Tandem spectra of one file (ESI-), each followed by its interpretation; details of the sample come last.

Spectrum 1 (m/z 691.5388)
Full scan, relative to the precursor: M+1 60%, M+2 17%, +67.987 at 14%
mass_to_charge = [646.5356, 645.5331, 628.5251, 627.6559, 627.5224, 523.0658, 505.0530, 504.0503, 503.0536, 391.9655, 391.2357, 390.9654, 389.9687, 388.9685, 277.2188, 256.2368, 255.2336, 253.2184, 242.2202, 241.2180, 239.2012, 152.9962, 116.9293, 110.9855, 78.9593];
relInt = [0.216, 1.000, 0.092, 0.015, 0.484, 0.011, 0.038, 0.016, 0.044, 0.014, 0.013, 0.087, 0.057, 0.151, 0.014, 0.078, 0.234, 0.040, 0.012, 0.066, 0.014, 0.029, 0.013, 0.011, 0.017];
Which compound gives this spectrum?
Reads as inorganic or metal-containing ion. Elutes at 6.8 min. Collision energy 30.

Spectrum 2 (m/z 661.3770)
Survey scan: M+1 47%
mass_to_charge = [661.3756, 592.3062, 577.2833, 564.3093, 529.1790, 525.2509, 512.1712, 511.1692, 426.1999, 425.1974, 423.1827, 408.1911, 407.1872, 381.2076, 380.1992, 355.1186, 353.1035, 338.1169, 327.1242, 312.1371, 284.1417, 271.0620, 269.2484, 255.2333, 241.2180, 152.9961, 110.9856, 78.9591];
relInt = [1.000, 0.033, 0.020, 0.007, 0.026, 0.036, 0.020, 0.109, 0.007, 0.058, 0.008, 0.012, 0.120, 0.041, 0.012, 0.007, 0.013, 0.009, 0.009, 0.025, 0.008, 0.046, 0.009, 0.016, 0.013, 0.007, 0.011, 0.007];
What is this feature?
Best ion formula, uncertain: C40H53O8-. Elutes at 6.8 min. Collision energy 30.

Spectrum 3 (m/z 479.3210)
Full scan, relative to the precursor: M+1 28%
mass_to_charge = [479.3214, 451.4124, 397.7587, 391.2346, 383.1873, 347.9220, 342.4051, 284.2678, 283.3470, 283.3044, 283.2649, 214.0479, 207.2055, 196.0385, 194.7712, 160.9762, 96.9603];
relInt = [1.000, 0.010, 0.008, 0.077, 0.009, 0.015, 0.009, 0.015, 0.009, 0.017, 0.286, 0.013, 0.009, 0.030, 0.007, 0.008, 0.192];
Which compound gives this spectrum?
Likely formula C28H48O4S ([M-H]-, ion C28H47O4S-). A better scan would help confirm this. Elutes at 6.8 min. Collision energy 30.

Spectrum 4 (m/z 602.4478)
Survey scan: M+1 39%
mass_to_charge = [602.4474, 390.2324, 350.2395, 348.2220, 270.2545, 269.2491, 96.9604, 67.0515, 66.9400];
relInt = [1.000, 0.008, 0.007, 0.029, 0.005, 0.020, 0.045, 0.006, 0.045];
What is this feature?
Best ion formula, uncertain: C33H64NO6S-. Elutes at 6.8 min. Collision energy 30.
Chance of each structure for C33H65NO6S [M-H]-: CCCCCCCCCCCC=CC(O)C(CS(=O)(=O)O)NC(=O)C(O)CCCCCCCCCCCCCCC (0.12); CCCCCCCCCCCCCCCCC=CC(O)C(CS(=O)(=O)O)NC(=O)C(O)CCCCCCCCCC (0.03); CCCCCCCCCCC=CC(O)C(CS(=O)(=O)O)NC(=O)C(O)CCCCCCCCCCCCCCCC (0.03); something else (0.82)

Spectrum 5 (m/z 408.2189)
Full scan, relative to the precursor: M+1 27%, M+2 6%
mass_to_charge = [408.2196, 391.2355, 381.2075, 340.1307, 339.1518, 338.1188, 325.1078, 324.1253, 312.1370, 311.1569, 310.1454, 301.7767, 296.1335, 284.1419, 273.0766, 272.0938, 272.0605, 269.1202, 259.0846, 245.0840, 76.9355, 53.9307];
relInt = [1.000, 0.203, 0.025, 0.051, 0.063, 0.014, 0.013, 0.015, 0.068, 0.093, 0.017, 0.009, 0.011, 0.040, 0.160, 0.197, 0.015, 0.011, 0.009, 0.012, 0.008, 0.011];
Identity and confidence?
Mass differences fit HCN to 381.2075. Composition C25H30NO4-; not identified further. May be an in-source fragment. Elutes at 6.8 min. Collision energy 30.

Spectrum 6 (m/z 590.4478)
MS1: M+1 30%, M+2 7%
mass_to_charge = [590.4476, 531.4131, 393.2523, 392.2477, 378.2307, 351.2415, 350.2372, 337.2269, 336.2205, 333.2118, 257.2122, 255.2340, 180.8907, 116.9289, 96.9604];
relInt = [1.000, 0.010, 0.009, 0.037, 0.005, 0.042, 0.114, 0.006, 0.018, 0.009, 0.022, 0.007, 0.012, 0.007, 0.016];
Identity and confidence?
Best ion formula, uncertain: C32H64NO6S-. Elutes at 6.8 min. Collision energy 30.
Chance of each structure for C32H65NO6S [M-H]-: CC(C)CCCCCCCCCCCC(O)C(CS(=O)(=O)O)NC(=O)C(O)CCCCCCCCCCC(C)C (0.08); CCCCCCCCCCCCCCC(O)C(CS(=O)(=O)O)NC(=O)C(O)CCCCCCCCCCCCC (0.04); something else (0.88)

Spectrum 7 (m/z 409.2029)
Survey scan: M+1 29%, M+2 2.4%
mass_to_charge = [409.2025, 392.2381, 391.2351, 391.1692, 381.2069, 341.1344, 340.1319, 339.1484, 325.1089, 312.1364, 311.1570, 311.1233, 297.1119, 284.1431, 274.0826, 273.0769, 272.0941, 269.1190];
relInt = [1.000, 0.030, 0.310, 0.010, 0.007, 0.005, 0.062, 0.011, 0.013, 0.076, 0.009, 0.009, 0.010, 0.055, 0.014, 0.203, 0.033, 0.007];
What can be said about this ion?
Best ion formula, uncertain: C25H29O5-. Elutes at 6.9 min. Collision energy 30.

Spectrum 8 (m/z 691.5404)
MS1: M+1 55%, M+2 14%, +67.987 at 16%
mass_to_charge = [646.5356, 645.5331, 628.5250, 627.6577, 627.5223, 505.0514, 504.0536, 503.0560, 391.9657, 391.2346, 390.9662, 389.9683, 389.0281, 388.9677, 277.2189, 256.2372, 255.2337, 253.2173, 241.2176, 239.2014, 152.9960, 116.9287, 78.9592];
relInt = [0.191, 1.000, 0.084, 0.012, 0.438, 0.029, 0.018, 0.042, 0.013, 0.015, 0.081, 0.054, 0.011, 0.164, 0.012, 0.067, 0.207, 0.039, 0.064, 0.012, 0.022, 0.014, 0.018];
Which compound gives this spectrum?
Reads as inorganic or metal-containing ion. Elutes at 6.8 min. Collision energy 30.

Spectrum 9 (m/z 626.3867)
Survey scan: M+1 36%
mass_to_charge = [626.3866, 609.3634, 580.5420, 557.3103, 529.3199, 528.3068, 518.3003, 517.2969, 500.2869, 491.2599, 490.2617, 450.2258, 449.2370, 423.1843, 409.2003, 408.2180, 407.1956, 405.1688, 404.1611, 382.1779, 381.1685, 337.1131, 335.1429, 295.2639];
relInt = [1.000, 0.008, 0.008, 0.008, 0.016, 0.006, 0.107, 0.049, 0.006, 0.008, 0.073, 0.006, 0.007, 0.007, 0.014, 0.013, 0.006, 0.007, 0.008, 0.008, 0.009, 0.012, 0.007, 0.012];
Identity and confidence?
Candidate ion formulas, none certain: C32H56N3O7S- (score 0.25, explains 65%). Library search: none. Elutes at 6.8 min. Collision energy 30.

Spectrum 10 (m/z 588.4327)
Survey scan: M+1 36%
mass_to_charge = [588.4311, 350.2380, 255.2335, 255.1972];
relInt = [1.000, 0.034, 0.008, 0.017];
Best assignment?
Best ion formula, uncertain: C32H62NO6S-. Elutes at 6.9 min. Collision energy 30.
Chance of each structure for C32H63NO6S [M-H]-: CCCCCC=CCCCCCCC(O)C(=O)NC(CS(=O)(=O)O)C(O)CCCCCCCCCCCCCC (0.26); CC(C)CCCCCCCCCC=CC(O)C(CS(=O)(=O)O)NC(=O)C(O)CCCCCCCCCCC(C)C (0.05); something else (0.69)

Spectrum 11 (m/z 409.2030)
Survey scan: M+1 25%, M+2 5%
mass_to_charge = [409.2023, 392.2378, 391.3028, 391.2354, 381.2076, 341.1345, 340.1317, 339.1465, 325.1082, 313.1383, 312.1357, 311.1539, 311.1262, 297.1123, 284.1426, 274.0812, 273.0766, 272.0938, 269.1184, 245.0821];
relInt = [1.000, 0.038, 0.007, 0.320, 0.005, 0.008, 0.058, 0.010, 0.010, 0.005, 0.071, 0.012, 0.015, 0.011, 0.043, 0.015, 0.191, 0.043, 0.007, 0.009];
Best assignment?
Best ion formula, uncertain: C25H29O5-. Elutes at 6.8 min. Collision energy 30.

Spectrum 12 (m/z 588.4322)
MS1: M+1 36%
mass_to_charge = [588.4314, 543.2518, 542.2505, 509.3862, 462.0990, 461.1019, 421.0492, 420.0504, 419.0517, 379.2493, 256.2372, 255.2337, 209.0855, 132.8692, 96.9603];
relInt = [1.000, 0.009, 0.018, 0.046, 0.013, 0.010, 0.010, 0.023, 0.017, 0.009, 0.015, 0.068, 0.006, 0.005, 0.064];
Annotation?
Best ion formula, uncertain: C32H62NO6S-. A better scan would help confirm this. Elutes at 6.8 min. Collision energy 30.

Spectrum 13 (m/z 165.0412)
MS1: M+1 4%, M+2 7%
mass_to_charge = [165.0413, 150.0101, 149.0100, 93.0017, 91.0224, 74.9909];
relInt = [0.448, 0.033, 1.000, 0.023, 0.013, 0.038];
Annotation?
Candidate ion formulas, none certain: C6H13OS2- (score 0.57, explains 80%). If right, neutral C6H14OS2, [M-H]-. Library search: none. Elutes at 6.8 min. Collision energy 30.

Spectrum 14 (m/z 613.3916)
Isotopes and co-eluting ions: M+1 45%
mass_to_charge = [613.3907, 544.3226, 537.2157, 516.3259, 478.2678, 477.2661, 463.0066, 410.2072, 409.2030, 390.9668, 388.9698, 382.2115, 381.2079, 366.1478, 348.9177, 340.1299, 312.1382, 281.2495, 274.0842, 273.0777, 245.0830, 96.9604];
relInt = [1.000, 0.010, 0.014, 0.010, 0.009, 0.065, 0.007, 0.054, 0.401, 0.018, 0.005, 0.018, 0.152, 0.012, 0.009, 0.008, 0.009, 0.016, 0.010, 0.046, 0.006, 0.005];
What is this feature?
Best ion formula, uncertain: C40H53O5-. Elutes at 6.8 min. Collision energy 30.

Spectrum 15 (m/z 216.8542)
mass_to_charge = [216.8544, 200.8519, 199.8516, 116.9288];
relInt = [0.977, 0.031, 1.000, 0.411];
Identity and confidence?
Reads as inorganic or metal-containing ion. Elutes at 6.8 min. Collision energy 30.

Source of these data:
Instrument: Thermo Orbitrap Exploris 120
Sample: method: negative ion mode; material: sterilized milk culture; strain: isolate CR2; group: thermophile; treatment: thermophilic isolate inoculated, 55 C for 48 hours; chromatography: Reversed phase; ACQUITY UPLC HSS T3 (150 x 2.1mm,1.8um)
Title: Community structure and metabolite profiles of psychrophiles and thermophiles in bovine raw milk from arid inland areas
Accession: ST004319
